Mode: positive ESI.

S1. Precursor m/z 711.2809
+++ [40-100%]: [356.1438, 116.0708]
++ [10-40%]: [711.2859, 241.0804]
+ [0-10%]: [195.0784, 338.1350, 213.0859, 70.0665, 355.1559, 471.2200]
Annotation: Ion formula probably C30H43N6O14+. Estimated probability 0.87. tR 127 s.
Assigned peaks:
  m/z 116.0708 C5H10NO2+
  m/z 338.1350 C15H20N3O6+
  m/z 711.2859 precursor

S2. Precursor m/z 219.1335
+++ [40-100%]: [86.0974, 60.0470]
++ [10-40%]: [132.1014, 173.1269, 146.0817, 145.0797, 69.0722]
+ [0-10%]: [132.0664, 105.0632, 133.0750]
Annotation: Likely formula C9H18N2O4 ([M+H]+, ion C9H19N2O4+). Class: Carboxylic acids and derivatives. Estimated probability 0.83. tR 122 s.
Assigned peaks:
  m/z 86.0974 C5H12N+
  m/z 132.0664 C5H10NO3+
  m/z 132.1014 C6H14NO2+
  m/z 133.0750 C8H9N2+
  m/z 146.0817 C6H12NO3+
Structure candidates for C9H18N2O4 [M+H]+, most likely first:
  0.43 Serylleucine, CC(C)CC(NC(=O)C(N)CO)C(=O)O
  0.05 Ser-Ile, CCC(C)C(NC(=O)C(N)CO)C(=O)O
  0.05 CCC(C)C(NC(=O)CNCO)C(=O)O (in silico)
  0.04 CC(C)CC(NC(=O)C(O)CN)C(=O)O
  0.43 none of these

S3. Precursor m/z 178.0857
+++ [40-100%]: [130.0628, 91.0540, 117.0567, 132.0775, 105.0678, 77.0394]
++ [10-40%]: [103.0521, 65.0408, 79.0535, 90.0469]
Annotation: Ion formula C10H12NO2+; adduct and structure open. May be an in-source fragment. tR 122 s.

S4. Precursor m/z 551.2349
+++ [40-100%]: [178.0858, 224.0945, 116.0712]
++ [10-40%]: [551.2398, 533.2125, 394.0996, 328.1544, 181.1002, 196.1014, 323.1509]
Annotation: By mass alone: 116.0712 C5H10NO2+. tR 124 s.

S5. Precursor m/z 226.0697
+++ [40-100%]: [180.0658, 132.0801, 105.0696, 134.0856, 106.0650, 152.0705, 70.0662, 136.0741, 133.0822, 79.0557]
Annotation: Ion formula C10H12NO5+; adduct and structure open. This scan alone may not settle the call. tR 123 s.

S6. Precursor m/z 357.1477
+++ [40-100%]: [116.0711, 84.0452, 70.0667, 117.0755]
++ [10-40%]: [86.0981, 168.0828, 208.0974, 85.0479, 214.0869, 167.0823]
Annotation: Ion formula C15H22N3O7+; adduct and structure open. What was isolated is the M+1 isotope of that ion. tR 125 s.

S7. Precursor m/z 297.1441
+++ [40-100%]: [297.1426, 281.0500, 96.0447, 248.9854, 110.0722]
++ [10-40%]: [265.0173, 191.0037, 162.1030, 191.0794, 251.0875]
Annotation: Ion formula probably C14H21N2O5+. The call may need more than this one scan. tR 129 s.

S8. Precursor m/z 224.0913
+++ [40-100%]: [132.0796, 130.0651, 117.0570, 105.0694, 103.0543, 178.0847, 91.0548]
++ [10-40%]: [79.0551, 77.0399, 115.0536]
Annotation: Ion formula C11H14NO4+; adduct and structure open. Class: Carboxylic acids and derivatives. Estimated probability 1.00. tR 122 s.
Assigned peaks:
  m/z 79.0551 C6H7+
  m/z 91.0548 C7H7+
  m/z 103.0543 C8H7+
  m/z 105.0694 C8H9+
  m/z 115.0536 C9H7+
  m/z 117.0570 C8H7N+•
  m/z 130.0651 C9H8N+

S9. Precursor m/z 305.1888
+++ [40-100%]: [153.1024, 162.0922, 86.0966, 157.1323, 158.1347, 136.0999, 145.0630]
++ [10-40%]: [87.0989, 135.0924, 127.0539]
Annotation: Likely formula C13H25N3O5 ([M+H]+, ion C13H26N3O5+). What was isolated is the M+1 isotope of that ion. Estimated probability 0.86. tR 123 s.

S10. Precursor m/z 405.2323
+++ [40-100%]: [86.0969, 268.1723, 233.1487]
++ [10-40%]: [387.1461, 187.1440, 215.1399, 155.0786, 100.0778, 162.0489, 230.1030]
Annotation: Ion formula probably C17H33N4O7+. Estimated probability 0.79. tR 125 s.
Assigned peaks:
  m/z 86.0969 C5H12N+
  m/z 187.1440 C9H19N2O2+
  m/z 215.1399 C10H19N2O3+
  m/z 230.1030 C10H16NO5+
  m/z 233.1487 C10H21N2O4+

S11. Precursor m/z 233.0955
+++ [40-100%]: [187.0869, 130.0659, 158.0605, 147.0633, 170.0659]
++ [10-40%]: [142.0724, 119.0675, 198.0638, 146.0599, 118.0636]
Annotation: No confident match or formula. tR 121 s.

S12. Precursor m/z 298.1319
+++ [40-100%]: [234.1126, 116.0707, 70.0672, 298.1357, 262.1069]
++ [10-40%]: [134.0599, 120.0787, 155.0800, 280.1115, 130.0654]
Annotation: By mass alone: 130.0654 C9H8N+, 116.0707 C5H10NO2+. Often a marker: 130.0654 (indole methylene); isomers are possible. tR 127 s.

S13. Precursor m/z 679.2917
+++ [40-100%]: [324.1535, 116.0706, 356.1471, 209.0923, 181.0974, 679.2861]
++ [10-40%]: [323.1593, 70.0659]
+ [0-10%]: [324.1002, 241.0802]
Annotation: By mass alone: 116.0706 C5H10NO2+, 70.0659 C4H8N+. tR 126 s.

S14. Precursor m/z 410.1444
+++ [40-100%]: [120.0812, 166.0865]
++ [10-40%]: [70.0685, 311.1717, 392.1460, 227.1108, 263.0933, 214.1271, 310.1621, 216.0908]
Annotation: By mass alone: 120.0812 C8H10N+. Often a marker: 120.0812 (phenylalanine immonium); isomers are possible. tR 121 s.

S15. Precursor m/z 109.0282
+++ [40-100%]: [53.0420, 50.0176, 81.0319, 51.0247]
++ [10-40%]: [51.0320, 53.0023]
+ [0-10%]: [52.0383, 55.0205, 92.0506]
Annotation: Likely formula C6H4O2 ([M+H]+, ion C6H5O2+). Much of the strong signal is not assigned to this ion. tR 131 s.

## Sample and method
Source given for the study: vinegar
Acquired on: Agilent 5977B,  TripleTOF5600
This injection: material: commercial vinegar
Study: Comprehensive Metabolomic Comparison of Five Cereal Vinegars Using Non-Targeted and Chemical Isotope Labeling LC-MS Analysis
